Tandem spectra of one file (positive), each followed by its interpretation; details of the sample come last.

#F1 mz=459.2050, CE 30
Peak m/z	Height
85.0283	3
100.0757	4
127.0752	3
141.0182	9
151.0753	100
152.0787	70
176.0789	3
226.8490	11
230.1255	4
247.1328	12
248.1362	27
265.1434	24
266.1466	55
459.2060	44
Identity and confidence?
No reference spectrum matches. No formula scored well. Low-mass fragments fit 151.0753 C9H11O2+, 141.0182 C6H5O4+.

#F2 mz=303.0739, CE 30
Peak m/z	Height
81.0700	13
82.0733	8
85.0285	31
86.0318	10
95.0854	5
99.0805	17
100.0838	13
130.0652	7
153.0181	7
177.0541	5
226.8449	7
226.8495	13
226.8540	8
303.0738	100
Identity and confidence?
[M+K]+ of C13H16N2O4, probably Phenylacetylglutamine, NC(=O)CCC(NC(=O)Cc1ccccc1)C(=O)O. Likely class: Carboxylic acids and derivatives. Another ion of the same compound would help confirm this. Confidence 0.89.

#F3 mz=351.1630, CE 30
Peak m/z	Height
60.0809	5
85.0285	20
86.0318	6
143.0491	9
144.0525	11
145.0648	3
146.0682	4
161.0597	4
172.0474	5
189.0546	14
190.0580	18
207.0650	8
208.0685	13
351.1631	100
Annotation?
Composition C18H24NO6+; not identified further. What was isolated is the M+1 isotope of that ion. Confidence 0.97.

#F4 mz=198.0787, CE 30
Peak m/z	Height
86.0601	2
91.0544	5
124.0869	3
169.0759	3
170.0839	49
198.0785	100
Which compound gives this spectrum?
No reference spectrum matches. No formula scored well. Precursor loses CO to 170.0839. Low-mass fragments fit 124.0869 C6H10N3+, 91.0544 C7H7+.

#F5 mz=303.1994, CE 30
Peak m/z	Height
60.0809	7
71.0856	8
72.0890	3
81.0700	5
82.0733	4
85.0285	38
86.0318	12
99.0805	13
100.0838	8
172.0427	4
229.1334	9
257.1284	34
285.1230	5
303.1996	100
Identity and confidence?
Composition C15H28NO5+; not identified further. What was isolated is the M+1 isotope of that ion.

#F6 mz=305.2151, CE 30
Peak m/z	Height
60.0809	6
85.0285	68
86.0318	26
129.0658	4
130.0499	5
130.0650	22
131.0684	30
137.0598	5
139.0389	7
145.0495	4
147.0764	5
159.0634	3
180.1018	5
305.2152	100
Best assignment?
Tentatively the lipid CAR 8:0;O (C15H29NO5, [M+H]+). What was isolated is the M+1 isotope of that ion. Confidence 0.63.

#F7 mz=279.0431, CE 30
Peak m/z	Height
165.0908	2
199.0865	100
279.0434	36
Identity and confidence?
Likely formula C12H10N2O4S ([M+H]+, ion C12H11N2O4S+). Confidence 0.84.
Chance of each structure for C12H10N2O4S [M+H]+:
- (1-methyl-9H-pyrido[3,4-b]indol-7-yl) hydrogen sulfate, Cc1nccc2c1[nH]c1cc(OS(=O)(=O)O)ccc12 (0.48)
- Cc1[nH]ccc2c1[nH]c1cc(=O)c(S(=O)(=O)O)cc12 (0.05)
- something else (0.47)

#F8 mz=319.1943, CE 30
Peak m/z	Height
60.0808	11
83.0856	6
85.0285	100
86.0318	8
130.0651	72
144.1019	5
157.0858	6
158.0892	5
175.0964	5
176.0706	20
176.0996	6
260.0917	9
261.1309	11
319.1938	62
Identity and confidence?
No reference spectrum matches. No formula scored well. Low-mass fragments fit 157.0858 C8H13O3+, 130.0651 C9H8N+, 85.0285 C4H5O2+, 83.0856 C6H11+, 60.0808 C3H10N+.

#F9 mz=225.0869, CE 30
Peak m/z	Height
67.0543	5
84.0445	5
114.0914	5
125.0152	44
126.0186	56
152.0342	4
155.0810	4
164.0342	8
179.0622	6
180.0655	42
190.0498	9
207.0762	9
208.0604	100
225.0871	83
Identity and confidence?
Tentative composition C12H15ClNO+. What was isolated is the M+1 isotope of that ion.

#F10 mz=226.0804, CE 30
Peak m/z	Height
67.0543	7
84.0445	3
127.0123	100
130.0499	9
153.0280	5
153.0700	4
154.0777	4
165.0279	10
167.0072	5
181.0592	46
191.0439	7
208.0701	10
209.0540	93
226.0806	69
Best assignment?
Tentative composition C12H15ClNO+. What was isolated is the M+2 isotope of that ion.

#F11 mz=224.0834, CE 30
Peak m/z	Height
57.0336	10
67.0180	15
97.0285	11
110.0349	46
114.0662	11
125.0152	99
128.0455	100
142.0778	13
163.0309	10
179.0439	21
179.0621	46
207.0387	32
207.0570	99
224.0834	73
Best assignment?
Tentative composition C12H15ClNO+. Likely class: Benzene and substituted derivatives. Confidence 0.89.

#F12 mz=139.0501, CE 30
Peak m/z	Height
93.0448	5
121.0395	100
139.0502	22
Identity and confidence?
[M+H]+ of C6H6N2O2, probably Urocanic acid, O=C(O)C=Cc1cnc[nH]1. Confidence 0.70.
Chance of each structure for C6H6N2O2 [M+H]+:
- Urocanic acid, O=C(O)C=Cc1cnc[nH]1 (0.70)
- something else (0.30)

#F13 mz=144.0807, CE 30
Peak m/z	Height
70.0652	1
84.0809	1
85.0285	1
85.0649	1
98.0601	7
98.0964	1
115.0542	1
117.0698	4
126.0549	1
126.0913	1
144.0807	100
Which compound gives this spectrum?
Composition C10H10N+; not identified further.

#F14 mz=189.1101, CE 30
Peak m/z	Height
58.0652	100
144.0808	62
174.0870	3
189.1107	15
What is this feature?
Composition C12H14NO+; not identified further. What was isolated is the M+1 isotope of that ion. Confidence 0.91.

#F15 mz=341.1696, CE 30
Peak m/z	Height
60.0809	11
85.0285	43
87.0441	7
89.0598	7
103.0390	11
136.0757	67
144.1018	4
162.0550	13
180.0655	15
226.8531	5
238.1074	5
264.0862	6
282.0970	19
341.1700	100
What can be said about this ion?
Tentative composition C16H25N2O6+. Confidence 0.66.

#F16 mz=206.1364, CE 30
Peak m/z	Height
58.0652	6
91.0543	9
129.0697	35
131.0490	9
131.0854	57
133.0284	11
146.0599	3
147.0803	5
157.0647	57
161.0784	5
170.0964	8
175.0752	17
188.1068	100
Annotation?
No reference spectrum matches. No formula scored well.

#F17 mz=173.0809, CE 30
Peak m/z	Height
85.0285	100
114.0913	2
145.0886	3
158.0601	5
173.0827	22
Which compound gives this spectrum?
Tentative composition C8H13O4+. Possibly formed in the source. Confidence 0.58.

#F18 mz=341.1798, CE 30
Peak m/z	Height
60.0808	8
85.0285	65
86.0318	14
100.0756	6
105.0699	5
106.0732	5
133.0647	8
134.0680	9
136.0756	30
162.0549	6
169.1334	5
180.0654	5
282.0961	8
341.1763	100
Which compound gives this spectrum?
Tentatively the lipid CAR 10:4;O2 (C17H25NO6, [M+H]+). What was isolated is the M+1 isotope of that ion. Confidence 0.63.

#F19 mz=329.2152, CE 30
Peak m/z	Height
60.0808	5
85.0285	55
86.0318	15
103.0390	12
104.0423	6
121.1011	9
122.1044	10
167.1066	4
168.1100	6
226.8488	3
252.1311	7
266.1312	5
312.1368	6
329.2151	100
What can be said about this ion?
Composition C17H30NO5+; not identified further. What was isolated is the M+1 isotope of that ion. Confidence 0.96.

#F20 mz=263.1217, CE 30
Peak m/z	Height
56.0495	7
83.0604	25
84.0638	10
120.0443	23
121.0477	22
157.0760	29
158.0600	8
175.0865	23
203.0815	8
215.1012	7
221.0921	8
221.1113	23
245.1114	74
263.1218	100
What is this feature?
Likely formula C13H15N3O3 ([M+H]+, ion C13H16N3O3+). Likely class: Azoles. What was isolated is the M+1 isotope of that ion. Confidence 0.92.

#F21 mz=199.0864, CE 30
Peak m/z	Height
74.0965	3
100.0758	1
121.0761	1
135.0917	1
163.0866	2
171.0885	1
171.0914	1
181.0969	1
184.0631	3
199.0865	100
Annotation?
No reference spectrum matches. No formula scored well. Precursor loses CO to 171.0914. Low-mass fragments fit 171.0914 C11H11N2+, 135.0917 C8H11N2+, 121.0761 C7H9N2+, 74.0965 C4H12N+.

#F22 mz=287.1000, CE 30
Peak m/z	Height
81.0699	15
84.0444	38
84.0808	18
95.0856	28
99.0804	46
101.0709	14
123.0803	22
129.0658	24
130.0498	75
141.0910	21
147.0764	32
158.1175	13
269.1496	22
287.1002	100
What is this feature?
Tentatively Phenylacetylglutamine, NC(=O)CCC(NC(=O)Cc1ccccc1)C(=O)O (C13H16N2O4, [M+Na]+). Likely class: Carboxylic acids and derivatives. Confidence 0.61.
Chance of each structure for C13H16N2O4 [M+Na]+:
- Phenylacetylglutamine, NC(=O)CCC(NC(=O)Cc1ccccc1)C(=O)O (0.61)
- something else (0.39)

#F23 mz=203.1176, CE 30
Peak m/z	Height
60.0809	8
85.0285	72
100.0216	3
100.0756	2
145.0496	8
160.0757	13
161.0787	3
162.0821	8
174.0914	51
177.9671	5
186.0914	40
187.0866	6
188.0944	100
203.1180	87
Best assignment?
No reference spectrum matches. No formula scored well. Precursor loses NH3 to 186.0914. Low-mass fragments fit 60.0809 C3H10N+.

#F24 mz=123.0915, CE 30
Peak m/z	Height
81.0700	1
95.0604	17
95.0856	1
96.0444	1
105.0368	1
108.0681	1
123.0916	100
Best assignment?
Likely formula C7H10N2 ([M+H]+, ion C7H11N2+). Confidence 0.86.
Chance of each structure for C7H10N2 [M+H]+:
- 2-ethyl-5-methylpyrazine, CCc1cnc(C)cn1 (0.08)
- 2-Propylpyrazine, CCCc1cnccn1 (0.04)
- something else (0.88)

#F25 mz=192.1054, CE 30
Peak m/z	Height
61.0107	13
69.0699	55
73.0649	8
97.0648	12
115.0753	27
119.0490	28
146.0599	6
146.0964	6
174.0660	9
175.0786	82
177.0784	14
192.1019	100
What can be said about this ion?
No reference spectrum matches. No formula scored well. Precursor loses NH3 to 175.0786. Low-mass fragments fit 115.0753 C6H11O2+, 73.0649 C4H9O+, 69.0699 C5H9+.

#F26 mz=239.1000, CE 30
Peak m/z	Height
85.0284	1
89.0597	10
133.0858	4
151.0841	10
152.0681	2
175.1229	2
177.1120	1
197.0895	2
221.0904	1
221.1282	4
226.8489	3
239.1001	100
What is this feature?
Tentatively 2,5-Bis(acetylamino)pentanoic acid, CC(=O)NCCCC(NC(C)=O)C(=O)O (C9H16N2O4, [M+Na]+). Likely class: Carboxylic acids and derivatives. Confidence 0.53.
Chance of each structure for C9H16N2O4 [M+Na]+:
- 2,5-Bis(acetylamino)pentanoic acid, CC(=O)NCCCC(NC(C)=O)C(=O)O (0.53)
- something else (0.47)

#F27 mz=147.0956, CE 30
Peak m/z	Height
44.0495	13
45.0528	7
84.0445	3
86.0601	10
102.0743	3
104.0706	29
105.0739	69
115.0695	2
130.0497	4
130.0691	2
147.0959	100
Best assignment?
Composition C5H12N3O2+; not identified further. What was isolated is the M+1 isotope of that ion.

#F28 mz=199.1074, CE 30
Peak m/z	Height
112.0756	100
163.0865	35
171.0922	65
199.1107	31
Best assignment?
Tentative composition C9H15N2O3+. Confidence 0.78.

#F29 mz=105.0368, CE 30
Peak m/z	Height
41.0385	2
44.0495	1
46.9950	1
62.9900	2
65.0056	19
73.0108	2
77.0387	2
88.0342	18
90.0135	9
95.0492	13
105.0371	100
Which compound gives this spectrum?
Likely formula C4H8OS ([M+H]+, ion C4H9OS+). Confidence 0.86.
